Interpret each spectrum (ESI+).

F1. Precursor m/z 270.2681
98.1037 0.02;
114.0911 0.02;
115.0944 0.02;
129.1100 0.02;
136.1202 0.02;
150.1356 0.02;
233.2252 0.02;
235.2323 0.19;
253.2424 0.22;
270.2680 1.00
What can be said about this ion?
Losses from the precursor: NH3 to 253.2424, H2O + NH3 to 235.2323. Retention time: 22.3 min.

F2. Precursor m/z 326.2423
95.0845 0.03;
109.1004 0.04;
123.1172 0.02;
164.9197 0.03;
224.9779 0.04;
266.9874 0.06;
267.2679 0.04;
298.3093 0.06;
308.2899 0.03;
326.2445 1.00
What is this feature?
Fragments with one fitting formula: 109.1004 C8H13+. Retention time: 22.5 min.

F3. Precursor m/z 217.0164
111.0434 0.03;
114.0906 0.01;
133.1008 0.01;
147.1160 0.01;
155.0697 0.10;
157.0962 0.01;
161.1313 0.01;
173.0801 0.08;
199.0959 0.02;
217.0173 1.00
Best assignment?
Unassigned. Retention time: 22.7 min.

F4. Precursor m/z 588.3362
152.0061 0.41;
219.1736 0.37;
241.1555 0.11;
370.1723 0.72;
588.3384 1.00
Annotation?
Likely CC(C)(C)c1cc(Cn2c(=O)[nH]c(=O)n(Cc3cc(C(C)(C)C)c(O)c(C(C)(C)C)c3)c2=O)cc(C(C)(C)C)c1O (C33H47N3O5, [M+Na]+). Retention time: 22.8 min.
Candidates for C33H47N3O5 [M+Na]+, with the chance of each: 75% CC(C)(C)c1cc(Cn2c(=O)[nH]c(=O)n(Cc3cc(C(C)(C)C)c(O)c(C(C)(C)C)c3)c2=O)cc(C(C)(C)C)c1O; 25% other
Peak formulas, by exact mass: 152.0061 C3H3N3NaO3+; 219.1736 C15H23O+ (piece *Cc1cc(C(C)(C)C)c(O)c(C(C)(C)C)c1); 241.1555 C15H22NaO+; 370.1723 C18H25N3NaO4+; 588.3384 C33H47N3NaO5+ precursor

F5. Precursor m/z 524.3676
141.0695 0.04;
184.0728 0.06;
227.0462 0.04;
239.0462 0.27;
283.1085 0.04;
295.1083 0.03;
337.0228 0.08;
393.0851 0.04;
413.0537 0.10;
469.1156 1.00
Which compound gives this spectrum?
Ion formula C26H55NO7P+; adduct and structure open. Some main peaks are unassigned, so the spectrum may be mixed. Retention time: 23.5 min.

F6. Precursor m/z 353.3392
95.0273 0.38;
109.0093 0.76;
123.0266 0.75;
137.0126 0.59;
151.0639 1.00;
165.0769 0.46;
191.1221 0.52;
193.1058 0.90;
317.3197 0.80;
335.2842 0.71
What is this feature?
Ion formula C23H45O2+; adduct and structure open. This scan alone may not settle the call. Some main peaks are unassigned, so the spectrum may be mixed. Retention time: 23.8 min.

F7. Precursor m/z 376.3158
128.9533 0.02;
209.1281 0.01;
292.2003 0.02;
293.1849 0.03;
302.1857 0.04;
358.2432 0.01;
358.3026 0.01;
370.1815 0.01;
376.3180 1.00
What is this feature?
Tentative composition C22H43NNaO2+. This ion alone may not settle the call. Retention time: 24.0 min.

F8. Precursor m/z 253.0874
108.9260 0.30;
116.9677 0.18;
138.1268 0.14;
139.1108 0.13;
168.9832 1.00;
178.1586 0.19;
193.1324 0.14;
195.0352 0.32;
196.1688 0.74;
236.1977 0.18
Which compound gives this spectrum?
No confident match or formula. Retention time: 24.3 min.

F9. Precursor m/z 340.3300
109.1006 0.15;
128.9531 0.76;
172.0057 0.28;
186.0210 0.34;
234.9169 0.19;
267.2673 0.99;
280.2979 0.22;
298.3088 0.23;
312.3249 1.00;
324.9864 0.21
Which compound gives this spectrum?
Fragments with one fitting formula: 109.1006 C8H13+. Retention time: 24.5 min.

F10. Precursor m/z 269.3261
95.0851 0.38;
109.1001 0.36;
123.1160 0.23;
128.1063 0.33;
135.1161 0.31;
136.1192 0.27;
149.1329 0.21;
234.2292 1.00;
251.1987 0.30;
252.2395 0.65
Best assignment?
Unknown. Retention time: 25.0 min.

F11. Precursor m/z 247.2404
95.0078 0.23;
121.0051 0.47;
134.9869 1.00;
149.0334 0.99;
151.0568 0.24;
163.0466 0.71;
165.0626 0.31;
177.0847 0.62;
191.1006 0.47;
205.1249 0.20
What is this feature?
Ion formula C18H31+; adduct and structure open. This scan alone may not settle the call. Some main peaks are unassigned, so the spectrum may be mixed. Retention time: 25.5 min.

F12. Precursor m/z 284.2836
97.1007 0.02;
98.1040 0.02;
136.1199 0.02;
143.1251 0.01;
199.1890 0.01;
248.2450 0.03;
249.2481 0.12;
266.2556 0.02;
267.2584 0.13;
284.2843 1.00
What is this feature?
Losses from the precursor: NH3 to 267.2584, H2O + NH3 to 249.2481. Retention time: 25.5 min.

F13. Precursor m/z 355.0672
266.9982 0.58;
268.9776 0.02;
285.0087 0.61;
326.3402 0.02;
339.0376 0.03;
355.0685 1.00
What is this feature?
Likely siloxane background ion. Retention time: 25.5 min.

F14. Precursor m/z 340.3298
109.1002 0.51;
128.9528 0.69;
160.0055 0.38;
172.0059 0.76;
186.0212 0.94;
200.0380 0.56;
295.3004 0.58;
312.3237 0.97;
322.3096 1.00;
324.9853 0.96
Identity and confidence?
Fragments with one fitting formula: 109.1002 C8H13+. Retention time: 25.6 min.

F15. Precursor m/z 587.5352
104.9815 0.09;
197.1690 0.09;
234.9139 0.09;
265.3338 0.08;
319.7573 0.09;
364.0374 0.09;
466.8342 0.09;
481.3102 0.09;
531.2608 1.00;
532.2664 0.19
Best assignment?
Tentative composition C39H71O3+. This ion alone may not settle the call. Retention time: 25.7 min.

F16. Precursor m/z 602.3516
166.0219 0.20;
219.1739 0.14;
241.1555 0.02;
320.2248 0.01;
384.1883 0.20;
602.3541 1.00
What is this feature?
Likely Cn1c(=O)n(Cc2cc(C(C)(C)C)c(O)c(C(C)(C)C)c2)c(=O)n(Cc2cc(C(C)(C)C)c(O)c(C(C)(C)C)c2)c1=O (C34H49N3O5, [M+Na]+). Class: Benzene and substituted derivatives. Retention time: 25.8 min.
Candidates for C34H49N3O5 [M+Na]+, with the chance of each: 77% Cn1c(=O)n(Cc2cc(C(C)(C)C)c(O)c(C(C)(C)C)c2)c(=O)n(Cc2cc(C(C)(C)C)c(O)c(C(C)(C)C)c2)c1=O; 23% other
Peak formulas, by exact mass: 166.0219 C4H5N3NaO3+; 219.1739 C15H23O+ (piece *Cc1cc(C(C)(C)C)c(O)c(C(C)(C)C)c1); 241.1555 C15H22NaO+; 384.1883 C19H27N3NaO4+; 602.3541 C34H49N3NaO5+ precursor

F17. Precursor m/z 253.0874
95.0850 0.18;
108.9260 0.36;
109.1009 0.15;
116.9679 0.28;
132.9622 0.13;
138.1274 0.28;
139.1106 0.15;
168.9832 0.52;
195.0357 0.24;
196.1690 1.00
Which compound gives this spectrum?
Fragments with one fitting formula: 109.1009 C8H13+, 95.0850 C7H11+. Retention time: 26.1 min.

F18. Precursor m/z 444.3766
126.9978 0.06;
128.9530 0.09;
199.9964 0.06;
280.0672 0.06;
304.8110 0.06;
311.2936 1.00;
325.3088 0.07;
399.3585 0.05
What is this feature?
Formula candidates: C24H50N3O4+ (54% of fragment height). Retention time: 26.4 min.

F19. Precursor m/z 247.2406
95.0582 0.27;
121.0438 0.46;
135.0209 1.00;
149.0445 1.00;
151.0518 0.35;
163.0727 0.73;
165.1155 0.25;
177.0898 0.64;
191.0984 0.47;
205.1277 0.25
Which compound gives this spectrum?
Ion formula C18H31+; adduct and structure open. This scan alone may not settle the call. Some main peaks are unassigned, so the spectrum may be mixed. Retention time: 26.6 min.

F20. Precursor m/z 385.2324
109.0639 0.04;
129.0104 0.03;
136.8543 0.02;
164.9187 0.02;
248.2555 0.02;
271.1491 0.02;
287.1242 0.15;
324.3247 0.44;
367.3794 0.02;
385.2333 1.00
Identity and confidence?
Tentative composition C22H34NaO4+. This scan alone may not settle the call. Retention time: 26.9 min.

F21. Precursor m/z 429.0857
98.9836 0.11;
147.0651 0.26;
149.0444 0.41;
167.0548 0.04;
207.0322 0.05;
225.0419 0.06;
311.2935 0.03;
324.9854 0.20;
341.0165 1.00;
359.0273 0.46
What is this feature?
Likely siloxane background ion. Retention time: 27.1 min.

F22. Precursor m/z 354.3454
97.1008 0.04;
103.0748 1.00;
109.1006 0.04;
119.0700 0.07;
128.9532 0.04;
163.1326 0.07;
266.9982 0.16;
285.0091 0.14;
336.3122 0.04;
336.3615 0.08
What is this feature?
Fragments with one fitting formula: 119.0700 C5H11O3+, 103.0748 C5H11O2+. Retention time: 27.3 min.

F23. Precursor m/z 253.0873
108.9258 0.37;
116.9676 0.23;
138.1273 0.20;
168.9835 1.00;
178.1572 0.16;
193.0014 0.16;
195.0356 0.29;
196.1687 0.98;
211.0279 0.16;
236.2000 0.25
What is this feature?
Unknown. Retention time: 27.4 min.

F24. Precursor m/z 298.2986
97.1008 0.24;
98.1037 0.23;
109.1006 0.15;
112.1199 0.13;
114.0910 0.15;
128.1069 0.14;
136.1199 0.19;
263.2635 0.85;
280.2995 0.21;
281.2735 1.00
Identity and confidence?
Losses from the precursor: NH3 to 281.2735, H2O + NH3 to 263.2635. Fragments with one fitting formula: 97.1008 C7H13+. Retention time: 27.5 min.

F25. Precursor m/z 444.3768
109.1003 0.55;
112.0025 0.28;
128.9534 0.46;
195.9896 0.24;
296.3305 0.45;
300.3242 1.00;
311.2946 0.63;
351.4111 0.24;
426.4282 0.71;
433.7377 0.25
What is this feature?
Fragments with one fitting formula: 112.0025 C4H2NO3+, 109.1003 C8H13+. Retention time: 27.9 min.

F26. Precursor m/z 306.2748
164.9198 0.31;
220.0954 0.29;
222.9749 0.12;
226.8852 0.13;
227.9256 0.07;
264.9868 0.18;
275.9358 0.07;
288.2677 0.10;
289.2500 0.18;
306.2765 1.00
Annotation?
Tentative composition C18H37NNaO+. This ion alone may not settle the call. Retention time: 28.2 min.

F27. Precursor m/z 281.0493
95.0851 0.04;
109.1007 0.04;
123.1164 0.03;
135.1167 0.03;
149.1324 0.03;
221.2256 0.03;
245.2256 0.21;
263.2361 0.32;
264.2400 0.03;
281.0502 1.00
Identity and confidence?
Fragments with one fitting formula: 95.0851 C7H11+. Retention time: 28.2 min.

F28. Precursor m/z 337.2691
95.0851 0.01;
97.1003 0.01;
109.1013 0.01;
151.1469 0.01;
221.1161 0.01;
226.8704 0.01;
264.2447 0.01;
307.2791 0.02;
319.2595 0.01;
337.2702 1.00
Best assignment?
Tentative composition C19H38NaO3+. This ion alone may not settle the call. Retention time: 28.6 min.

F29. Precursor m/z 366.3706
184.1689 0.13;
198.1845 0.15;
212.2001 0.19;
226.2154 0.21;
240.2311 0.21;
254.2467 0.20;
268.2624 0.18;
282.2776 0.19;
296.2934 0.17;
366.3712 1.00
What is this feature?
[M+H]+ of C24H47NO; a weak lead is N-pentylnonadec-9-enamide, CCCCCCCCCC=CCCCCCCCC(=O)NCCCCC or something close to it. Retention time: 28.7 min.
Peak formulas, by exact mass: 184.1689 C11H22NO+; 198.1845 C12H24NO+; 212.2001 C13H26NO+; 226.2154 C14H28NO+; 240.2311 C15H30NO+; 254.2467 C16H32NO+; 268.2624 C17H34NO+; 282.2776 C18H36NO+; 296.2934 C19H38NO+; 366.3712 C24H48NO+ precursor

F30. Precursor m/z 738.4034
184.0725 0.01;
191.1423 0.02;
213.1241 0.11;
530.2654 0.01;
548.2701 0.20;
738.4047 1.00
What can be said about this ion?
Formula candidates: C42H57N3NaO7+ (100% of fragment height). Retention time: 28.8 min.

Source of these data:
Organism: Homo sapiens
MS platform: LTQ Orbitrap Velos
Study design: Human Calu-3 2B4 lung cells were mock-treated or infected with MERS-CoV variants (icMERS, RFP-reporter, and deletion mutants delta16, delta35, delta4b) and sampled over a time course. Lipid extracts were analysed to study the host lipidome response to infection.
Method: lipidomics, positive mode
Material: Calu-3 2B4 cells
Treatment: MERS-CoV delta4b mutant infection
Time: 7 hours
Dataset: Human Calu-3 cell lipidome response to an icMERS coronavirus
